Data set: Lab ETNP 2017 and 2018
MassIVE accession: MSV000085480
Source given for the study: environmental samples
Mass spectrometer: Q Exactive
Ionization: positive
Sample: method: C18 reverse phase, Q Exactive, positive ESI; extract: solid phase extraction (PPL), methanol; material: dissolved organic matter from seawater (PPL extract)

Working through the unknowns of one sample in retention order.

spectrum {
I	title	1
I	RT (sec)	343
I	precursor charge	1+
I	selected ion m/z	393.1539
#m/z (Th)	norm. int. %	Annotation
255.1380	17	C17H19O2+
283.1333	23	C18H19O3+
301.1441	15	C18H21O4+ (C2H4O4 lost)
329.1379	28	C19H21O5+ (CH2O2 + H2O lost)
329.1751	16
347.1493	20	C19H23O6+ (CH2O2 lost)
357.1712	20
375.1413	32
375.1858	19
393.1525	100	precursor
}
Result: C20H25O8+; most likely C20H24O8 as [M+H]+. No structure assigned. Confidence 0.88.

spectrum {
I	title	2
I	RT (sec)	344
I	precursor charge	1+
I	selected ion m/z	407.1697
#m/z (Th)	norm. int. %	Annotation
157.1012	12	C12H13+
283.1331	15	C18H19O3+
297.1488	20	C19H21O3+
315.1593	13	C19H23O4+ (C2H4O4 lost)
325.1435	22	C20H21O4+ (CH6O4 lost)
343.1544	37	C20H23O5+ (CH2O2 + H2O lost)
361.1660	19
371.1468	22
389.1569	31
407.1689	100	precursor
}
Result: C21H27O8+; most likely C21H26O8 as [M+H]+. No structure assigned. Confidence 0.84.

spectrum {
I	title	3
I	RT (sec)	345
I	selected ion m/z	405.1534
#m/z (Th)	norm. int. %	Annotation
313.1436	9	C19H21O4+ (C2H4O4 lost)
341.1395	9	C20H21O5+ (CH2O2 + H2O lost)
341.1739	8
359.1490	8	C20H23O6+ (CH2O2 lost)
359.1844	8
369.1329	6	C21H21O6+ (2 H2O lost)
369.1729	9
387.1359	15
387.1886	13
405.1523	100	precursor
}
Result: Ion formula C21H25O8+; adduct and structure open. May be an in-source fragment. Confidence 0.95.

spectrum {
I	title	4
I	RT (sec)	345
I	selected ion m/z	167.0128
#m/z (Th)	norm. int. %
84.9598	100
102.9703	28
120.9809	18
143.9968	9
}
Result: Likely inorganic or metal-containing ion. Confidence 0.80.

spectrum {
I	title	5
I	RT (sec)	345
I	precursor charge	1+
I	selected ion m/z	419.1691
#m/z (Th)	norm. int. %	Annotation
309.1493	6	C20H21O3+
327.1591	6	C20H23O4+ (C2H4O4 lost)
355.1534	10	C21H23O5+ (CH2O2 + H2O lost)
355.1925	7
357.1686	7
373.1633	8
375.1774	5
383.1484	5	C22H23O6+ (2 H2O lost)
401.1574	16
419.1721	100	precursor
}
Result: Tentative composition C22H27O8+. This scan alone may not settle the call. Confidence 0.87.

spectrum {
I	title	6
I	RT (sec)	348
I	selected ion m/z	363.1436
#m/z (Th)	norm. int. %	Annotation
229.1227	15	C15H17O2+
271.1333	15	C17H19O3+ (C2H4O4 lost)
299.1284	18	C18H19O4+ (CH2O2 + H2O lost)
299.1645	24
317.1389	18	C18H21O5+ (CH2O2 lost)
317.1753	16
327.1598	21
345.1330	24	C19H21O6+ (H2O lost)
345.1711	33
363.1420	100	precursor
}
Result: C19H23O7+; most likely C19H22O7 as [M+H]+. No structure assigned. Confidence 0.90.

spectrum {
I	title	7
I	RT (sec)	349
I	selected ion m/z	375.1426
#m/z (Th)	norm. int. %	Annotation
283.1380	6
283.1692	5
311.1282	6	C19H19O4+ (CH2O2 + H2O lost)
311.1644	8
329.1409	7
329.1736	6
331.1532	6	C19H23O5+ (CO2 lost)
357.1323	12
357.1712	11
375.1419	100	precursor
}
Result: Ion formula C20H23O7+; adduct and structure open. May be an in-source fragment. Confidence 0.93.

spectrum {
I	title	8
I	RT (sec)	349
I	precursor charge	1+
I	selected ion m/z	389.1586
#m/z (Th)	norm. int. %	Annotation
199.1118	4	C14H15O+
297.1492	5	C19H21O3+ (C2H4O4 lost)
325.1441	8	C20H21O4+ (CH2O2 + H2O lost)
325.1806	5
343.1522	8
343.1901	5
353.1763	6
371.1490	13	C21H23O6+ (H2O lost)
371.1882	4
389.1584	100	precursor
}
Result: Tentative composition C21H25O7+. This ion alone may not settle the call. Confidence 0.73.
